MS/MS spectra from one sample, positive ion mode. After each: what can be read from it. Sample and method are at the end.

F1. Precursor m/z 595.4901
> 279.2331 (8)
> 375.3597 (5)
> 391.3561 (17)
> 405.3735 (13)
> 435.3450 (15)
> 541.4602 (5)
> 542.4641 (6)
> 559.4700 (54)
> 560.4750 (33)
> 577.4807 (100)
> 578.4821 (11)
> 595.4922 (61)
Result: Ion C36H67O6+, likely [M+H]+ of C36H66O6; structure open. Retention time: 138 s.
Fragment ions: 279.2331 = C18H31O2+; 391.3561 = C26H47O2+; 405.3735 = C27H49O2+; 435.3450 = C27H47O4+; 541.4602 = C36H61O3+ (loss of 3 H2O); 559.4700 = C36H63O4+ (loss of 2 H2O); 577.4807 = C36H65O5+ (loss of H2O); 595.4922 = C36H67O6+ precursor

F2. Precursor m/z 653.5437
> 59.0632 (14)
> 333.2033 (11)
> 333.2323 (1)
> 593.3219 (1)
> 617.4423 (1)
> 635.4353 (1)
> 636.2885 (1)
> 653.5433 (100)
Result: Best ion formula, uncertain: C38H73N2O6+. This ion alone may not settle the call. Retention time: 139 s.

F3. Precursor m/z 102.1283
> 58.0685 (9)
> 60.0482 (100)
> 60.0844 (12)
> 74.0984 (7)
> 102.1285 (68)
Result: Best ion formula, uncertain: C6H16N+. Retention time: 139 s.

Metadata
Organism: Homo sapiens
Study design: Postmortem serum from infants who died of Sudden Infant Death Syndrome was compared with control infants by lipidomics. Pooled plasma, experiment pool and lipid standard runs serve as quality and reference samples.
Sample metadata: clinical group: Sudden Infant Death Syndrome; method: positive mode; material: postmortem serum
Study: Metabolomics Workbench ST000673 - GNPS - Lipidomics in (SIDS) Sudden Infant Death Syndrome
